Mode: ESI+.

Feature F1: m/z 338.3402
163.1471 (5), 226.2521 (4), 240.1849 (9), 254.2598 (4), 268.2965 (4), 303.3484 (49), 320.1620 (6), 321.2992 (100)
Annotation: Ion formula C22H44NO+; adduct and structure open. A better scan would help confirm this. Some main peaks are unassigned, so the spectrum may be mixed. It comes off at 37.6 min.

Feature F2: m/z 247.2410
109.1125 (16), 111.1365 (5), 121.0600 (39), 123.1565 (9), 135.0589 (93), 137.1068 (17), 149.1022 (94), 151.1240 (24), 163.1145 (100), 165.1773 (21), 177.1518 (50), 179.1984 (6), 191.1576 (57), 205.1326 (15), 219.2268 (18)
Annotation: Ion formula C18H31+; adduct and structure open. A better scan would help confirm this. Some main peaks are unassigned, so the spectrum may be mixed. It comes off at 37.8 min.

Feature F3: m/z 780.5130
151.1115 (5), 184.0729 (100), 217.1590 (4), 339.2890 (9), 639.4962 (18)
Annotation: Tentative composition C43H75NO9P+. Likely class: Glycerophospholipids. (p = 0.88). It comes off at 37.9 min.
Peaks:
151.1115: C10H15O+
184.0729: C5H15NO4P+
217.1590: C15H21O+
339.2890: C21H39O3+
639.4962: C41H67O5+ (loss of C2H8NO4P)

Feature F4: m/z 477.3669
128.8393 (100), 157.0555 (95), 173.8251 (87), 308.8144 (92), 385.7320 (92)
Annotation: Tentative composition C28H49N2O4+. A better scan would help confirm this. It comes off at 37.9 min.

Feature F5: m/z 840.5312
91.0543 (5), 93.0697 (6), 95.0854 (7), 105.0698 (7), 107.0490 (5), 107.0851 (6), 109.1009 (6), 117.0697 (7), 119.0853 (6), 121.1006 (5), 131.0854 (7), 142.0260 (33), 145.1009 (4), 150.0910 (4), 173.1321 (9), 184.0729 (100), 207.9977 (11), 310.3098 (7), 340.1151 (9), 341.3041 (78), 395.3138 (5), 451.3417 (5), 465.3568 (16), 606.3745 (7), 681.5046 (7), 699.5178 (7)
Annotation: By mass alone: 173.1321 C13H17+, 131.0854 C10H11+, 119.0853 C9H11+, 117.0697 C9H9+, 109.1009 C8H13+, 107.0851 C8H11+, 107.0490 C7H7O+, 105.0698 C8H9+, 95.0854 C7H11+, 93.0697 C7H9+. It comes off at 38.0 min.

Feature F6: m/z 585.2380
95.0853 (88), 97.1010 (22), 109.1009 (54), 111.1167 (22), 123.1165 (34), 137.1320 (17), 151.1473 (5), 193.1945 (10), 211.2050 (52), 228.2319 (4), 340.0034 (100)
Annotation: By mass alone: 151.1473 C11H19+, 137.1320 C10H17+, 123.1165 C9H15+, 111.1167 C8H15+, 109.1009 C8H13+, 97.1010 C7H13+, 95.0853 C7H11+. Ranked ion formulas (unconfirmed): C25H37N4O12+ (89% of fragment height). It comes off at 38.0 min.

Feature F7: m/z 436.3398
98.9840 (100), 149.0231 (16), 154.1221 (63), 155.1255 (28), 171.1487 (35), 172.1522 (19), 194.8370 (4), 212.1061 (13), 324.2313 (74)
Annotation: Tentative composition C26H46NO4+. A better scan would help confirm this. It comes off at 38.2 min.

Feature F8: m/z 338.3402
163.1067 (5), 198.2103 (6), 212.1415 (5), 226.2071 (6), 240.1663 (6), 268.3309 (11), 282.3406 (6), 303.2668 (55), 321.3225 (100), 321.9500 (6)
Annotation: Ion formula C22H44NO+; adduct and structure open. A better scan would help confirm this. Some main peaks are unassigned, so the spectrum may be mixed. It comes off at 38.7 min.

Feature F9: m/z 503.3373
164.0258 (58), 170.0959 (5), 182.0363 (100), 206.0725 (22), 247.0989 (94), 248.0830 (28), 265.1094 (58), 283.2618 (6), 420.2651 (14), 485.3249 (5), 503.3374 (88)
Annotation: Ranked ion formulas (unconfirmed): C30H48ClN2O2+ (95% of fragment height). It comes off at 38.7 min.

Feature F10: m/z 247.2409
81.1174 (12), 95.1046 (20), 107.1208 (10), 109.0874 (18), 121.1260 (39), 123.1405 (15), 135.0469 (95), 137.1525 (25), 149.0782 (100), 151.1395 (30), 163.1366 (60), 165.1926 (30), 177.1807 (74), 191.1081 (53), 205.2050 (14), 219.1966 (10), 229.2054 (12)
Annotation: Ion formula C18H31+; adduct and structure open. A better scan would help confirm this. Some main peaks are unassigned, so the spectrum may be mixed. It comes off at 38.8 min.

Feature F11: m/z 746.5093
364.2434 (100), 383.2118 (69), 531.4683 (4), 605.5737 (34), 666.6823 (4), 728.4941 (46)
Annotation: Tentative composition C43H73NO7P+. A better scan would help confirm this. It comes off at 38.9 min.

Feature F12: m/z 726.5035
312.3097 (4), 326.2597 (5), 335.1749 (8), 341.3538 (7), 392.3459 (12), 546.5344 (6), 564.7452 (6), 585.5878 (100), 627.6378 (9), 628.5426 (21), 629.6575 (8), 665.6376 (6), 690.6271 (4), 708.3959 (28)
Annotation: Ion formula C40H73NO8P+; adduct and structure open. A better scan would help confirm this. Some main peaks are unassigned, so the spectrum may be mixed. It comes off at 39.1 min.

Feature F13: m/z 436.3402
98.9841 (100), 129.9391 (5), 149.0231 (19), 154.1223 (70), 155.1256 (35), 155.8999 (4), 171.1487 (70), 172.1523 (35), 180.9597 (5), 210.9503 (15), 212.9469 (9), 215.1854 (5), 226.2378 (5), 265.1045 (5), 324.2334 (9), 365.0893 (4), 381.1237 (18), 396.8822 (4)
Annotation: Tentative composition C26H46NO4+. A better scan would help confirm this. Some main peaks are unassigned, so the spectrum may be mixed. It comes off at 39.1 min.

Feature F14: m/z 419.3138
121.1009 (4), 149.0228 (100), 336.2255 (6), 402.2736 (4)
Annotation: C26H43O4+; most likely C26H42O4 as [M+H]+. No structure assigned. Likely class: Benzene and substituted derivatives. (p = 0.77). It comes off at 39.2 min.
Peaks:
121.1009: C9H13+
149.0228: C8H5O3+

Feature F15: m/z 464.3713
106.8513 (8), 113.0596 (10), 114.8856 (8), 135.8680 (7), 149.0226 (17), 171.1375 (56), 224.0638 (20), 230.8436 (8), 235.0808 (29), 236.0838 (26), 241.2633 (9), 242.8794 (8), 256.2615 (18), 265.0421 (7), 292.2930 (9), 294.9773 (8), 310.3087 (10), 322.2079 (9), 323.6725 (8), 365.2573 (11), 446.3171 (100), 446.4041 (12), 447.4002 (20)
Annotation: Ion formula C28H50NO4+; adduct and structure open. A better scan would help confirm this. It comes off at 39.2 min.

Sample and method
Organism or sample type: Mus musculus
MS platform: LTQ Orbitrap Velos
Study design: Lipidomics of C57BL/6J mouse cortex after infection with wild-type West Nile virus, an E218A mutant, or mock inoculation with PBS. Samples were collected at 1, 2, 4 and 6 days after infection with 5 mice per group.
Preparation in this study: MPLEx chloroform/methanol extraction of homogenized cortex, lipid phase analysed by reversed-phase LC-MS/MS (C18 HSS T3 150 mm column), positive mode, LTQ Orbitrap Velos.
This injection: time: 6 days; method: LC-MS/MS lipidomics, positive mode, C18 150 mm; extract: MPLEx chloroform/methanol, lipid phase; material: brain cortex; strain: C57BL/6J; treatment: West Nile virus E218A mutant
Study: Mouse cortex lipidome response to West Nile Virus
